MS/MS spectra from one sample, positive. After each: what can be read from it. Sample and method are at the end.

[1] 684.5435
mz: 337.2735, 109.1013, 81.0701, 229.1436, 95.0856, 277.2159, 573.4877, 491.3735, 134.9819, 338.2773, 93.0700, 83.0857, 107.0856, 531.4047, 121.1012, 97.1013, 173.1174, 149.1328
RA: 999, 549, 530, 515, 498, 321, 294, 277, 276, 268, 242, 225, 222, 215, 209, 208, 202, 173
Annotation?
Fragments with one fitting formula: 149.1328 C11H17+, 121.1012 C9H13+, 109.1013 C8H13+, 107.0856 C8H11+, 97.1013 C7H13+, 95.0856 C7H11+, 93.0700 C7H9+, 83.0857 C6H11+, 81.0701 C6H9+. No formula scored well. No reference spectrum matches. tR 348 s.

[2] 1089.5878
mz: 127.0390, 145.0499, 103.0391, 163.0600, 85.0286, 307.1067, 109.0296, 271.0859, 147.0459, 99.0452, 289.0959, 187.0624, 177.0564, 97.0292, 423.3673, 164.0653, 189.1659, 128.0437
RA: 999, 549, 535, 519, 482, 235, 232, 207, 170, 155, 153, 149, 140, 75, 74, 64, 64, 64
label: C6H7O3+, C6H9O4+, C4H7O3+, C6H11O5+, C4H5O2+, -, -, -, -, -, -, -, -, C5H5O2+, -, -, -, -
What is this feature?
Ion C54H89O22+, likely [M+H]+ of C54H88O22; structure open. Confidence 0.78. tR 254 s.
Candidates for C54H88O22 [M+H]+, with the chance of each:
- CC1(C)CCC2(CO)CCC3(C)C(=C2C1)C=CC1C2(C)CCC(OC4OC(COC5OC(CO)C(O)C(O)C5OC5OC(CO)C(O)C(O)C5O)C(O)C(O)C4OC4OC(CO)C(O)C(O)C4O)C(C)(C)C2CCC13C 6%
- Clemontanoside B, CC1OC(OCC2OC(OC(=O)C34CCC(C)(C)CC3C3=CCC5C6(C)CCC(OC7OC(CO)C(O)C(O)C7O)C(C)(C)C6CCC5(C)C3(C)CC4)C(OC3OC(CO)C(O)C(O)C3O)C(O)C2O)C(O)C(O)C1O 5%
- other 89%

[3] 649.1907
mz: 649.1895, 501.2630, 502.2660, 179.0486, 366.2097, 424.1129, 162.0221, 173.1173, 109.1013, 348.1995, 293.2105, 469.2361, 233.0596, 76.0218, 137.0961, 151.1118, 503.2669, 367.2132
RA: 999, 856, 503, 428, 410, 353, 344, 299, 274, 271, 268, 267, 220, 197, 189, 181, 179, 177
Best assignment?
Best ion formula, uncertain: C32H34NaO13+. A better scan would help confirm this. tR 220 s.

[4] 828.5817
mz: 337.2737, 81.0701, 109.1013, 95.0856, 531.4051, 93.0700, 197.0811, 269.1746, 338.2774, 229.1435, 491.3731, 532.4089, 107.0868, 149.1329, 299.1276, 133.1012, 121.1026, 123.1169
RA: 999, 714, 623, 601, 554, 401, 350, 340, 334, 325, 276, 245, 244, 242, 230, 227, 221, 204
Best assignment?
Fragments with one fitting formula: 149.1329 C11H17+, 133.1012 C10H13+, 123.1169 C9H15+, 109.1013 C8H13+, 95.0856 C7H11+, 93.0700 C7H9+, 81.0701 C6H9+. No formula scored well. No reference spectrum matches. tR 350 s.

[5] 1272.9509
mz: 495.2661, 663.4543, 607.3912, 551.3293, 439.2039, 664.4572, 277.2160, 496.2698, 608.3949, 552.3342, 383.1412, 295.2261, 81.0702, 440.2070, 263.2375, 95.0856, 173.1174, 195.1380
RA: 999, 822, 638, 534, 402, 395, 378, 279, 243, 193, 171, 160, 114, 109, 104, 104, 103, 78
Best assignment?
Fragments with one fitting formula: 95.0856 C7H11+, 81.0702 C6H9+. No formula scored well. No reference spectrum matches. tR 358 s.

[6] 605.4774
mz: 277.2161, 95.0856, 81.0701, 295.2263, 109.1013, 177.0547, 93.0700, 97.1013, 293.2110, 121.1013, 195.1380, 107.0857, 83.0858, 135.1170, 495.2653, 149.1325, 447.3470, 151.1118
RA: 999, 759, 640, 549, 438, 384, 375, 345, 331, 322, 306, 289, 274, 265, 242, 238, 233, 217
label: C18H29O2+, C7H11+, C6H9+, C18H31O3+, C8H13+, C10H9O3+, C7H9+, C7H13+, C18H29O3+, C9H13+, C12H19O2+, C8H11+, C6H11+, C10H15+, -, C11H17+, C28H47O4+, C10H15O+
Identity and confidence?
Ion C37H65O6+, likely [M+H]+ of C37H64O6; structure open. Confidence 0.75. tR 350 s.

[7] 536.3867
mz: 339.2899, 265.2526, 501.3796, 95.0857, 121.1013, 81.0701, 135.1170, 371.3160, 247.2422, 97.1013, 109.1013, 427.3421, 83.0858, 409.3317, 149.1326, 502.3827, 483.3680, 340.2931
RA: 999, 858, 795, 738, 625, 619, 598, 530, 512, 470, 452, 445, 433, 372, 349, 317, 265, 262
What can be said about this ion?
Fragments with one fitting formula: 149.1326 C11H17+, 135.1170 C10H15+, 121.1013 C9H13+, 109.1013 C8H13+, 97.1013 C7H13+, 95.0857 C7H11+, 83.0858 C6H11+, 81.0701 C6H9+. No formula scored well. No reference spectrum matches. tR 321 s.

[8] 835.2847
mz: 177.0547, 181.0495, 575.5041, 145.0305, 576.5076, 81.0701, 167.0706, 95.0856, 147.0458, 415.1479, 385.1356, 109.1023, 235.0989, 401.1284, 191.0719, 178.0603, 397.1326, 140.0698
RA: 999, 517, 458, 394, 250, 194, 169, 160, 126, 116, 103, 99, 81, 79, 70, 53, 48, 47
label: C10H9O3+, C9H9O4+, -, -, -, C6H9+, C9H11O3+, C7H11+, -, C33H19+, C14H25O12+, C8H13+, -, C14H25O13+, -, -, C15H25O12+, -
What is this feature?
Ion C43H47O17+, likely [M+H]+ of C43H46O17; structure open. Confidence 0.79. tR 255 s.

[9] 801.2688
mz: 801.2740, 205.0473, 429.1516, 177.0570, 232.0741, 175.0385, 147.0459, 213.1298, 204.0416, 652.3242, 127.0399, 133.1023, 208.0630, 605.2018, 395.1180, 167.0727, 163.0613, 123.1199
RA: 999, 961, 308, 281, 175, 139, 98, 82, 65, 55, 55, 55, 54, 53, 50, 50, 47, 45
label: precursor, C9H10NaO4+, C21H26NaO8+, -, C13H12O4+•, C10H7O3+, -, -, -, -, C6H7O3+, C10H13+, -, -, -, -, -, -
What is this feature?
Best ion formula, uncertain: C41H46NaO15+. Confidence 0.65. tR 230 s.

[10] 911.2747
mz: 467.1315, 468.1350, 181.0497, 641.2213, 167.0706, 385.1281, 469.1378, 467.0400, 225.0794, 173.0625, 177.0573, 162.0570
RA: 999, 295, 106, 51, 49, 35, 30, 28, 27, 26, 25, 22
label: -, -, C9H9O4+, -, C9H11O3+, -, -, -, -, -, -, -
Best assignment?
[2M+Na]+ of C23H24O9; best candidate, uncertain: Diferuloyl glycerol, COc1cc(C=CC(=O)OCC(O)COC(=O)C=Cc2ccc(O)c(OC)c2)ccc1O. Class: Cinnamic acids and derivatives. Another ion of the same compound would help confirm this. Confidence 0.56. tR 232 s.

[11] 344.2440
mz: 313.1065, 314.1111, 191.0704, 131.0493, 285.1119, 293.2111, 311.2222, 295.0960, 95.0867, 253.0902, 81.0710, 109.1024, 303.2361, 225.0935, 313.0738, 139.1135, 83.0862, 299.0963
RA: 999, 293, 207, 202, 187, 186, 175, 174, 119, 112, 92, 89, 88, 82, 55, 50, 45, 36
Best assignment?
Ion formula C18H34NO5+; adduct and structure open. A better scan would help confirm this. Some main peaks are unassigned, so the spectrum may be mixed. tR 274 s.

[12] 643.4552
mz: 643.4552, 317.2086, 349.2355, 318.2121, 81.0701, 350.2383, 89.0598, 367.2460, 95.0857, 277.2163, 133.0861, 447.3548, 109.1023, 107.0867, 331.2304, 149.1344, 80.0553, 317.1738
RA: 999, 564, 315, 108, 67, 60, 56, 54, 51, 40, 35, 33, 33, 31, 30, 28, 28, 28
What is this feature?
Fragments with one fitting formula: 95.0857 C7H11+, 89.0598 C4H9O2+, 81.0701 C6H9+. No formula scored well. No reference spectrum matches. tR 352 s.

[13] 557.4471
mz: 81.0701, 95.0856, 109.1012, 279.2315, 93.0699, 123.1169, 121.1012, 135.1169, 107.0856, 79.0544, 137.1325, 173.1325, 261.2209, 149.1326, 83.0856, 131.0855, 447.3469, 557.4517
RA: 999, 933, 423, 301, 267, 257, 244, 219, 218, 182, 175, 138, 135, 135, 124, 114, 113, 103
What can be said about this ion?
Fragments with one fitting formula: 173.1325 C13H17+, 149.1326 C11H17+, 137.1325 C10H17+, 135.1169 C10H15+, 131.0855 C10H11+, 123.1169 C9H15+, 121.1012 C9H13+, 109.1012 C8H13+, 107.0856 C8H11+, 95.0856 C7H11+, 93.0699 C7H9+, 83.0856 C6H11+, 81.0701 C6H9+, 79.0544 C6H7+. No formula scored well. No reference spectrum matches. tR 345 s.

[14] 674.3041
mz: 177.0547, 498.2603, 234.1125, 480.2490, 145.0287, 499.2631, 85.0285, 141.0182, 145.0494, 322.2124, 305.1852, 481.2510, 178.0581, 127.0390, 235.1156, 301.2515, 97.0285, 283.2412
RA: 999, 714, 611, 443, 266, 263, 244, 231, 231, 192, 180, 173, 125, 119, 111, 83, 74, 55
label: C10H9O3+, C27H36N3O6+, C13H16NO3+, C27H34N3O5+, C9H5O2+, -, C4H5O2+, C6H5O4+, C6H9O4+, C17H28N3O3+, C17H25N2O3+, -, -, C6H7O3+, -, -, C5H5O2+, C21H31+
What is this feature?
Ion C37H44N3O9+, likely [M+H]+ of C37H43N3O9; structure open. A better scan would help confirm this. Confidence 0.78. tR 217 s.
Candidates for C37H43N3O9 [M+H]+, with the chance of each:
- N(1),N(5),N(10)-triferuloyl spermidine, COc1cc(C=CC(=O)NCCCCN(CCCNC(=O)C=Cc2ccc(O)c(OC)c2)C(=O)C=Cc2ccc(O)c(OC)c2)ccc1O 38%
- COc1cc(C=CC(=O)C(CCCNCCCN)N(C(=O)C=Cc2ccc(O)c(OC)c2)C(=O)C=Cc2ccc(O)c(OC)c2)ccc1O 3%
- other 59%

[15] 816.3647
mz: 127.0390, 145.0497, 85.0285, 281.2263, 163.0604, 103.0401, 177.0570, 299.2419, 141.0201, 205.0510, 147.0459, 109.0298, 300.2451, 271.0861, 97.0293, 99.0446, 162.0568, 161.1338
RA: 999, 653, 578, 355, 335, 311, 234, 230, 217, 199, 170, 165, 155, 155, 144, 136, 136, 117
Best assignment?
Fragments with one fitting formula: 99.0446 C5H7O2+, 97.0293 C5H5O2+, 85.0285 C4H5O2+. No formula scored well. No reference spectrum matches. tR 223 s.

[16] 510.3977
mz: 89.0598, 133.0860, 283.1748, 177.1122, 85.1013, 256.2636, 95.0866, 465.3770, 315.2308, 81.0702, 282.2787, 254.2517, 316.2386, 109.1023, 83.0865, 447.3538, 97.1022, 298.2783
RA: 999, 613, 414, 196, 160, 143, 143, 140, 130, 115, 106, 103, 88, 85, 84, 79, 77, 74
label: C4H9O2+, C6H13O3+, C12H27O7+, C8H17O4+, C6H13+, C16H34NO+, C7H11+, C25H53O7+ loss of CH3NO, -, C6H9+, -, -, -, C8H13+, C6H11+, -, C7H13+, -
Which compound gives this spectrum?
Ion C26H56NO8+, likely [M+NH4]+ of C26H52O8; structure open. Confidence 0.74. tR 343 s.
Candidates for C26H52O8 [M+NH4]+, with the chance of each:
- CCCCCCCCCCCCCC(=O)OCCOCCOCCOCCOCCOCCO 28%
- other 72%

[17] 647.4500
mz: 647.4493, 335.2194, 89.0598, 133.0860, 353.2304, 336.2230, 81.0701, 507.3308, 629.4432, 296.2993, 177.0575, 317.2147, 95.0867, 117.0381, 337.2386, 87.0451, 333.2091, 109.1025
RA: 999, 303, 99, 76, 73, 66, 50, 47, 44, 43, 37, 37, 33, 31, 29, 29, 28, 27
label: precursor, C18H32NaO4+, -, -, C18H34NaO5+, -, C6H9+, -, C36H62NaO7+ loss of H2O, -, -, -, -, -, C20H33O4+, C4H7O2+, -, -
What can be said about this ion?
Ion formula C36H64NaO8+; adduct and structure open. A better scan would help confirm this. Confidence 0.93. tR 332 s.

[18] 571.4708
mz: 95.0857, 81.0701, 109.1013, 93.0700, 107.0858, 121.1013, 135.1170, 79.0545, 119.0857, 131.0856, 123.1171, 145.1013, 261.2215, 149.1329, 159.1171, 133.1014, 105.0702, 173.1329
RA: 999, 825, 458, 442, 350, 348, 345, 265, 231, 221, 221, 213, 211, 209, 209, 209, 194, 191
label: C7H11+, C6H9+, C8H13+, C7H9+, C8H11+, C9H13+, C10H15+, C6H7+, C9H11+, C10H11+, C9H15+, C11H13+, C18H29O+, C11H17+, C12H15+, C10H13+, C8H9+, C13H17+
What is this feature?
Best ion formula, uncertain: C37H63O4+. tR 361 s.

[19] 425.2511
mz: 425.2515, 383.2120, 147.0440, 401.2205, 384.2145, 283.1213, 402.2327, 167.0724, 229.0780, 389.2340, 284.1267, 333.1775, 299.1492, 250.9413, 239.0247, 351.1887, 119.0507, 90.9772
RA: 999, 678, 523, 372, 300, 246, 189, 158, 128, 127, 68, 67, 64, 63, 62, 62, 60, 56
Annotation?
Best ion formula, uncertain: C21H38NaO7+. Another ion of the same compound would help confirm this. tR 257 s.

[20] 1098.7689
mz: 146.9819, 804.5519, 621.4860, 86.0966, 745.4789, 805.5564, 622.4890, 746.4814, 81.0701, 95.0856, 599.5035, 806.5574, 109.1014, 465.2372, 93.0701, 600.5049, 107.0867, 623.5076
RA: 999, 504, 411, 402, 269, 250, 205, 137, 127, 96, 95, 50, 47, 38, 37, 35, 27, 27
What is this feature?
Fragments with one fitting formula: 95.0856 C7H11+, 86.0966 C5H12N+, 81.0701 C6H9+. No formula scored well. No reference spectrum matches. tR 318 s.

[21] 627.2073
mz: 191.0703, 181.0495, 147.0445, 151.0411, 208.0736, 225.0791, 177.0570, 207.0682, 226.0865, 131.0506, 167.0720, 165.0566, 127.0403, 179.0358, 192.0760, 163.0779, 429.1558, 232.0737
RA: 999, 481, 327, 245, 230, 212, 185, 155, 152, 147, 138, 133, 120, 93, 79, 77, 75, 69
label: C11H11O3+, C9H9O4+, C9H7O2+, -, C11H12O4+•, -, -, -, -, -, -, -, -, -, -, -, C23H25O8+, -
Best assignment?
Ion C32H35O13+, likely [M+H]+ of C32H34O13; structure open. Another ion of the same compound would help confirm this. Confidence 0.72. tR 221 s.

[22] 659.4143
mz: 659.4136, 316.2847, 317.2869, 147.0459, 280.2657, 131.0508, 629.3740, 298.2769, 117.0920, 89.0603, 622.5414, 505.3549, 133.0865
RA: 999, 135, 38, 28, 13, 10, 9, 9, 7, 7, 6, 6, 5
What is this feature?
Ion formula C36H60NaO9+; adduct and structure open. Another ion of the same compound would help confirm this. tR 282 s.

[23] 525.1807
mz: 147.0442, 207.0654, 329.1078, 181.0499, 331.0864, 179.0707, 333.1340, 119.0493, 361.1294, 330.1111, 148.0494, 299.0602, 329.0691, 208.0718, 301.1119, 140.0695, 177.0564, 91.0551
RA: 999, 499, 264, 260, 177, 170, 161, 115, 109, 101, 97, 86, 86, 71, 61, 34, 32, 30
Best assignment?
Ranked ion formulas (unconfirmed): C26H29N4O6S+, score 0.25. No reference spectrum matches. tR 240 s.

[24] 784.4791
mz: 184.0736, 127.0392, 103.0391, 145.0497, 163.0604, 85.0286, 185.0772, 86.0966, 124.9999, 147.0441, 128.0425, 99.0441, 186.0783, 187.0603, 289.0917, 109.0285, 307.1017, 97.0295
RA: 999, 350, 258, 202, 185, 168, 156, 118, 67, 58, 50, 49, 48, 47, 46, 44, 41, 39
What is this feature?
Fragments with one fitting formula: 103.0391 C4H7O3+, 86.0966 C5H12N+, 85.0286 C4H5O2+. No formula scored well. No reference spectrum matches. tR 263 s.

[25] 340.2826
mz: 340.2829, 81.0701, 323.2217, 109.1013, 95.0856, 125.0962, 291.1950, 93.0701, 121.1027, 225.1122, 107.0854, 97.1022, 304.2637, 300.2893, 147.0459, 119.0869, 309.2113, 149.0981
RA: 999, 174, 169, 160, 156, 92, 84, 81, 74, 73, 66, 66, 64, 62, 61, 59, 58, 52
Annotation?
Fragments with one fitting formula: 109.1013 C8H13+, 107.0854 C8H11+, 97.1022 C7H13+, 95.0856 C7H11+, 93.0701 C7H9+, 81.0701 C6H9+. No formula scored well. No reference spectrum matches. tR 295 s.

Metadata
Organism or sample type: Zea mays
Instrument: Q-Exactive
Preparation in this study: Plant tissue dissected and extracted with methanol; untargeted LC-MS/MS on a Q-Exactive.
Material: corn plant tissue
Treatment: untreated control
Extract: methanol
Data set: Corn-Bacillus Interaction V
Tags: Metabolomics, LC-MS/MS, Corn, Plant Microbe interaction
